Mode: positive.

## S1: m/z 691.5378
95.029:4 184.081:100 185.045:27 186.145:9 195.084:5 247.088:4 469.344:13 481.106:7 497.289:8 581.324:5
Best ion formula, uncertain: C37H76N2O7P+. This scan alone may not settle the call. Elutes at 21.8 min.

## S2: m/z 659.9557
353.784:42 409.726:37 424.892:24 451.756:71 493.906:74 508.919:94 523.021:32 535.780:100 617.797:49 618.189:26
Likely inorganic or metal-containing ion. Estimated probability 0.65. Elutes at 21.8 min.

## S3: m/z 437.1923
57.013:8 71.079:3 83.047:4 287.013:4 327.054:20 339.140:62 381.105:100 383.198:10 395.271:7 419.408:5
Best ion formula, uncertain: C24H30NaO6+. This ion alone may not settle the call. Elutes at 21.8 min.

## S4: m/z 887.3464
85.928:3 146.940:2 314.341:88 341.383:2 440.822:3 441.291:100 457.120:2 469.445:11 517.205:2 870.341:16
Best ion formula, uncertain: C46H56NaO16+. This scan alone may not settle the call. Some main peaks are unassigned, so the spectrum may be mixed. Elutes at 21.8 min.

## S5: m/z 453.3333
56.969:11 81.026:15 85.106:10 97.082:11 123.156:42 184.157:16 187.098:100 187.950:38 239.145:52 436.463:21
Best ion formula, uncertain: C28H46NaO3+. This ion alone may not settle the call. Some main peaks are unassigned, so the spectrum may be mixed. Elutes at 21.8 min.

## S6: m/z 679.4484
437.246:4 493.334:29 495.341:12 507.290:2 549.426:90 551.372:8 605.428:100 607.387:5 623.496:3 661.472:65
Best ion formula, uncertain: C42H64O5P+. This scan alone may not settle the call. Elutes at 21.8 min.

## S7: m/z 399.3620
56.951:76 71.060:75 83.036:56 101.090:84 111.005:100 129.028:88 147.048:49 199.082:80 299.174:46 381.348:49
Unassigned. Elutes at 21.8 min.

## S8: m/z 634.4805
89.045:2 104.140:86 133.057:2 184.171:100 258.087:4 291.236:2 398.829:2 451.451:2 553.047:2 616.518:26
Ion formula C34H69NO7P+; adduct and structure open. This scan alone may not settle the call. Elutes at 21.8 min.

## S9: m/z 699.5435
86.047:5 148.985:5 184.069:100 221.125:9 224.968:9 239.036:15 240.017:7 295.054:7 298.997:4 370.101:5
Best ion formula, uncertain: C39H76N2O6P+. Elutes at 21.8 min.

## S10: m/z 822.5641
86.062:5 86.980:1 125.035:4 126.157:1 184.059:100[C8H10NO4+] 184.988:22 186.059:9 340.271:1 641.612:4 765.566:1
Likely formula C46H80NO9P ([M+H]+, ion C46H81NO9P+). This scan alone may not settle the call. Estimated probability 0.83. Elutes at 21.8 min.

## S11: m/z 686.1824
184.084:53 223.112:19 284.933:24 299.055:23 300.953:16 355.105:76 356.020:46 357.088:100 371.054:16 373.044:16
Likely siloxane background ion. This scan alone may not settle the call. Estimated probability 0.93. Elutes at 21.9 min.

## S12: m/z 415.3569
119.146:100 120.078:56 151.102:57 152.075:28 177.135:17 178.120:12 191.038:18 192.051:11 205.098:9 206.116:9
Ion formula C28H47O2+; adduct and structure open. This scan alone may not settle the call. Some main peaks are unassigned, so the spectrum may be mixed. Elutes at 21.9 min.

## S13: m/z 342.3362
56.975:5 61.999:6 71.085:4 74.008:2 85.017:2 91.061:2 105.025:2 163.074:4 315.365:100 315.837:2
Ion formula C21H44NO2+; adduct and structure open. This scan alone may not settle the call. Some main peaks are unassigned, so the spectrum may be mixed. Elutes at 21.9 min.

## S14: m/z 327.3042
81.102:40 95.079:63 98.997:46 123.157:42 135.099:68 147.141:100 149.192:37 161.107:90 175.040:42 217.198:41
Best ion formula, uncertain: C24H39+. This scan alone may not settle the call. Some main peaks are unassigned, so the spectrum may be mixed. Elutes at 21.9 min.

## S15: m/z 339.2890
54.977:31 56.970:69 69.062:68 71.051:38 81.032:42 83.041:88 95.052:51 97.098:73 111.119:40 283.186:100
No annotation. Elutes at 21.9 min.

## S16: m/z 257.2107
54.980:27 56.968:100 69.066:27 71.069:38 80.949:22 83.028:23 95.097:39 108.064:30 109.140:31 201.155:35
No annotation. Elutes at 21.9 min.

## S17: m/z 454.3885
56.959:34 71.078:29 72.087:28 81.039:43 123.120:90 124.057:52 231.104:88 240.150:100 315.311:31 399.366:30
Best ion formula, uncertain: C27H52NO4+. Some main peaks are unassigned, so the spectrum may be mixed. Elutes at 21.9 min.

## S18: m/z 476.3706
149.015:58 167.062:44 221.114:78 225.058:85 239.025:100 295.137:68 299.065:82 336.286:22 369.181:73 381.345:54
Best ion formula, uncertain: C27H51NNaO4+. This ion alone may not settle the call. Some main peaks are unassigned, so the spectrum may be mixed. Elutes at 21.9 min.

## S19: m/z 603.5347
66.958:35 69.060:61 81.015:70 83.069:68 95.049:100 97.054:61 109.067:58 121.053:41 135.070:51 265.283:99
Ion formula C39H71O4+; adduct and structure open. This scan alone may not settle the call. Elutes at 21.9 min.

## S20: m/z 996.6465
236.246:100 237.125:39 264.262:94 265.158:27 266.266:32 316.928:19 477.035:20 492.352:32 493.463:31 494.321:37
Best ion formula, uncertain: C50H94NO18+. Some main peaks are unassigned, so the spectrum may be mixed. Elutes at 21.9 min.

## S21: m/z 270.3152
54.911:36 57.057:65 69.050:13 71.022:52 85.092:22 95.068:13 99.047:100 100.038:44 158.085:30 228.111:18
Best ion formula, uncertain: C18H40N+. Some main peaks are unassigned, so the spectrum may be mixed. Elutes at 21.9 min.

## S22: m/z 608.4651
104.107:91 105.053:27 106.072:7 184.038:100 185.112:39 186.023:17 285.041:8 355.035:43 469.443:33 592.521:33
Best ion formula, uncertain: C32H67NO7P+. Elutes at 21.9 min.

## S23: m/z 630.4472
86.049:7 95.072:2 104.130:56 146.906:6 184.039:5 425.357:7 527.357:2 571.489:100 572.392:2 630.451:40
Best ion formula, uncertain: C32H66NNaO7P+. This ion alone may not settle the call. Some main peaks are unassigned, so the spectrum may be mixed. Elutes at 21.9 min.

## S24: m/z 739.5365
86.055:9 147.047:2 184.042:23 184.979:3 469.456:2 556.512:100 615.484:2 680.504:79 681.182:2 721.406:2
Best ion formula, uncertain: C39H77N2NaO7P+. This ion alone may not settle the call. Elutes at 21.9 min.

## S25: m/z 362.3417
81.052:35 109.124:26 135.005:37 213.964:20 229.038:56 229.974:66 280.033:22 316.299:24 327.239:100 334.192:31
Best ion formula, uncertain: C24H44NO+. Elutes at 22.0 min.

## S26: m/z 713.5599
86.031:6 184.075:100[C12H10NO+] 382.726:16 424.870:6 466.760:7 508.927:8 512.666:6 576.936:11 603.884:7 713.559:27[C40H78N2O6P+ (precursor)]
Likely the lipid SM 35:3;O2 (C40H77N2O6P, [M+H]+). Estimated probability 0.74. Elutes at 22.0 min.

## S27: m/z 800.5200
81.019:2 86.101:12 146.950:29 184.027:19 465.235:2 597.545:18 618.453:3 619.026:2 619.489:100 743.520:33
Ion formula C44H76NNaO8P+; adduct and structure open. This scan alone may not settle the call. Elutes at 22.0 min.

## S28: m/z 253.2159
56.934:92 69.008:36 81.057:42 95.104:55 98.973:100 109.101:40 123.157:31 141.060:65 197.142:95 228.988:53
Not annotated. Elutes at 22.0 min.

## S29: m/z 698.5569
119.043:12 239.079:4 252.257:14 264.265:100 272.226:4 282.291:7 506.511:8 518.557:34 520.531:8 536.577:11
Likely formula C40H75NO8 ([M+H]+, ion C40H76NO8+). Some main peaks are unassigned, so the spectrum may be mixed. Elutes at 22.0 min.

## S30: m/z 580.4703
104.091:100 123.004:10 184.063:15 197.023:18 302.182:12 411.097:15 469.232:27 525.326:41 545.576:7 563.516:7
Ion formula C31H67NO6P+; adduct and structure open. This scan alone may not settle the call. Elutes at 22.0 min.

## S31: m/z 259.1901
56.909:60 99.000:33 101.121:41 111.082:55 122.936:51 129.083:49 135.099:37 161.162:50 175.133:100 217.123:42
Best ion formula, uncertain: C14H27O4+. Some main peaks are unassigned, so the spectrum may be mixed. Elutes at 22.0 min.

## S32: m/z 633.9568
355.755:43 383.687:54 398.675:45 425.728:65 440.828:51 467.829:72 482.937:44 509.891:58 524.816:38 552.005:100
Likely inorganic or metal-containing ion. Estimated probability 0.65. Elutes at 22.1 min.

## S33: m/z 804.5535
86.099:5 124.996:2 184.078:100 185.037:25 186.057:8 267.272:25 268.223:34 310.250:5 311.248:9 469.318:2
Ion formula C46H79NO8P+; adduct and structure open. Some main peaks are unassigned, so the spectrum may be mixed. Elutes at 22.1 min.

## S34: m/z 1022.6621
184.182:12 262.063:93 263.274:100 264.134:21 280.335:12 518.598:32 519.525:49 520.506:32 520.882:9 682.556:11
Ion formula C52H96NO18+; adduct and structure open. This scan alone may not settle the call. Elutes at 22.1 min.

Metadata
Organism: Homo sapiens
Instrument: Orbitrap Eclipse
Study design: Lipidomics of NIST SRM 1950 reference plasma was used to test a capillary LC/nanoelectrospray method on an Orbitrap Tribrid instrument. MS/MS acquisition in the Orbitrap analyzer was compared with acquisition in the quadrupole linear ion trap (QLT), each in triplicate.
Material: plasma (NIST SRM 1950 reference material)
Method: MS/MS in quadrupole linear ion trap
Data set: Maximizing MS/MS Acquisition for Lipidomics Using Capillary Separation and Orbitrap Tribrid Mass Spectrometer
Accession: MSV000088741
